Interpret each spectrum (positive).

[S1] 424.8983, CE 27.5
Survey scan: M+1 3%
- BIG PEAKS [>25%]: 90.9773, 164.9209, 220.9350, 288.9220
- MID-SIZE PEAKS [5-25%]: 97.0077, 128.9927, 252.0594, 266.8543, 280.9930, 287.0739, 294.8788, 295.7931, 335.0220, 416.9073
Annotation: Reads as inorganic or metal-containing ion. A better scan would help confirm this. (p = 0.78). Retention time: 33.5 min.

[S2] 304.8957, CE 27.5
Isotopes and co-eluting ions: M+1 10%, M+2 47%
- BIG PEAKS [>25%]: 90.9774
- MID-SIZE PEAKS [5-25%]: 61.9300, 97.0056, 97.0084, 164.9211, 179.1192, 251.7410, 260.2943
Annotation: Reads as inorganic or metal-containing ion. A better scan would help confirm this. (p = 0.78). Retention time: 33.6 min.

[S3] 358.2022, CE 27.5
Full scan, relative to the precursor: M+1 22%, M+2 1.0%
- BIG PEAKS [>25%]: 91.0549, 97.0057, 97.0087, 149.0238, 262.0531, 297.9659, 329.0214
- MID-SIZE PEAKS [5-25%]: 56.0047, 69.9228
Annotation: Tentative composition C21H28NO4+. A better scan would help confirm this. Some main peaks are unassigned, so the spectrum may be mixed. Retention time: 33.6 min.

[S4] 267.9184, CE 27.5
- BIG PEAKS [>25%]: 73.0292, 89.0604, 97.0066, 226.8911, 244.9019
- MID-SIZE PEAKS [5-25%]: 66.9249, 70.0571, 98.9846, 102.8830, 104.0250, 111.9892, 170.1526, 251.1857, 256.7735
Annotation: Reads as inorganic or metal-containing ion. A better scan would help confirm this. (p = 0.78) The spectrum may be mixed. Retention time: 33.6 min.

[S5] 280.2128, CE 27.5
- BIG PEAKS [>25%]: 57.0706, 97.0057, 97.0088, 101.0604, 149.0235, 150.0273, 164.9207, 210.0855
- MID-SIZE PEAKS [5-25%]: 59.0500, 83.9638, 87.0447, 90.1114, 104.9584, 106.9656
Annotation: Tentative composition C13H30NO5+. The spectrum may be mixed. Retention time: 33.5 min.

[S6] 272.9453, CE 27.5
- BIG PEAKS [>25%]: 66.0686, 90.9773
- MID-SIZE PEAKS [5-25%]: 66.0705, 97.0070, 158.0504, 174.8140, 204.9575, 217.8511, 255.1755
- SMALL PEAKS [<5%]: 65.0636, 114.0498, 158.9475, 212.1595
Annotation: Reads as inorganic or metal-containing ion. A better scan would help confirm this. (p = 0.78) The spectrum may be mixed. Retention time: 33.6 min.

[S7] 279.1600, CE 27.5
- BIG PEAKS [>25%]: 80.9486, 149.0237 [C8H5O3+], 164.9209
- MID-SIZE PEAKS [5-25%]: 57.0708 [C4H9+], 87.0447 [C4H7O2+], 101.0603 [C5H9O2+], 191.0706 [C11H11O3+ loss of C5H12O], 209.0813 [C11H13O4+ loss of C5H10], 219.0574
- SMALL PEAKS [<5%]: 90.9773, 97.0080, 167.0344, 180.8947
Annotation: Tentative composition C16H23O4+. (p = 0.85) The spectrum may be mixed. Retention time: 33.6 min.
Possible structures for C16H22O4 [M+H]+ (probability): Diisobutyl phthalate, CC(C)COC(=O)c1ccccc1C(=O)OCC(C)C 0.17 | O=C1CCC2(CC1)OOC1(O2)C2CC3CC(C2)CC1C3 0.05 | none of these 0.78

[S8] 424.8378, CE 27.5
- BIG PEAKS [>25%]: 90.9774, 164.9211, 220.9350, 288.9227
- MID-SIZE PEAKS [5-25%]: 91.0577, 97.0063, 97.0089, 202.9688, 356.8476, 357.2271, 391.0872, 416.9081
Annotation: Reads as inorganic or metal-containing ion. (p = 0.80) The spectrum may be mixed. Retention time: 33.6 min.

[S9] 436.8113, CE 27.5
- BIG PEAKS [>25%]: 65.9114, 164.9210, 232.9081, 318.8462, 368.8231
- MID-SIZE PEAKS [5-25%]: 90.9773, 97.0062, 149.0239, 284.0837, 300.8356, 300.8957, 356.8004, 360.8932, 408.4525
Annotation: Reads as inorganic or metal-containing ion. (p = 0.80) The spectrum may be mixed. Retention time: 33.6 min.

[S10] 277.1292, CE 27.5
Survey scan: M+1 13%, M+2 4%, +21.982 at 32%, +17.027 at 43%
- BIG PEAKS [>25%]: 157.0499 [C7H9O4+]
- MID-SIZE PEAKS [5-25%]: 97.0082, 133.0499 [C5H9O4+], 217.1080 [C10H17O5+ loss of C2H4O2]
- SMALL PEAKS [<5%]: 86.9494, 91.9790, 121.1226, 176.2103, 199.1780, 213.2388, 221.9082, 231.8763, 259.0392
Annotation: [M+H]+ of C12H20O7, probably Triethyl citrate, CCOC(=O)CC(O)(CC(=O)OCC)C(=O)OCC. Likely class: Carboxylic acids and derivatives. A better scan would help confirm this. (p = 0.82). Retention time: 33.6 min.
Possible structures for C12H20O7 [M+H]+ (probability): Triethyl citrate, CCOC(=O)CC(O)(CC(=O)OCC)C(=O)OCC 0.82 | none of these 0.18

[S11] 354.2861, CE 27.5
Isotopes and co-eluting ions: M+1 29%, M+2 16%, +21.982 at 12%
- BIG PEAKS [>25%]: 59.0501 [C3H7O+], 97.0070, 103.0760 [C5H11O2+]
- MID-SIZE PEAKS [5-25%]: 87.0446 [C4H7O2+], 91.1184, 101.0968 [C6H13O+], 164.9206, 310.2435
Annotation: Tentatively CCCCOCCOCCOCOCCOCCOCCCC (C17H36O6, [M+NH4]+). A better scan would help confirm this. (p = 0.56). Retention time: 33.6 min.
Possible structures for C17H36O6 [M+NH4]+ (probability): CCCCOCCOCCOCOCCOCCOCCCC 0.56 | none of these 0.44

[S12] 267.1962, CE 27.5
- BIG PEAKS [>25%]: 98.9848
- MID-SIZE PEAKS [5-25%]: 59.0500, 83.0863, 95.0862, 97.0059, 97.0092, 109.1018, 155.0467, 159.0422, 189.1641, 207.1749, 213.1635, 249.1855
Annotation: Ion C16H27O3+, likely [M+H]+ of C16H26O3; structure open. Some main peaks are unassigned, so the spectrum may be mixed. The spectrum may be mixed. Retention time: 33.6 min.

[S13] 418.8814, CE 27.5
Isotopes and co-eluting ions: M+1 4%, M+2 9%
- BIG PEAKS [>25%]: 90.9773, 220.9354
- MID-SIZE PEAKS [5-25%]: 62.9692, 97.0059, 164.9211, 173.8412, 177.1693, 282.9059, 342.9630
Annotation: Reads as inorganic or metal-containing ion. (p = 0.80). Retention time: 33.6 min.

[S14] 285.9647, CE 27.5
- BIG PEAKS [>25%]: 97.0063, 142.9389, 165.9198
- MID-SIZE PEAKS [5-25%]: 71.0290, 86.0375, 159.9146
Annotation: Reads as inorganic or metal-containing ion. A better scan would help confirm this. (p = 0.78) The spectrum may be mixed. Retention time: 33.6 min.

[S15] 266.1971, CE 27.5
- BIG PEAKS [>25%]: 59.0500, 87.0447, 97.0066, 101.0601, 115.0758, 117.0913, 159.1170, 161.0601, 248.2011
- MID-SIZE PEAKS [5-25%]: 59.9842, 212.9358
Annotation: By mass alone: 117.0913 C6H13O2+, 59.0500 C3H7O+. The spectrum may be mixed. Retention time: 33.5 min.

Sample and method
Organism: Homo sapiens
Instrument: Thermo Q Exactive Orbitrap
Sample: extract: hexane phase; treatment: adipogenic differentiation cocktail; method: hexane phase; reversed phase C18; positive mode; material: Adipocyte spheroids; time: day 12; strain: TERT-hWA
Dataset: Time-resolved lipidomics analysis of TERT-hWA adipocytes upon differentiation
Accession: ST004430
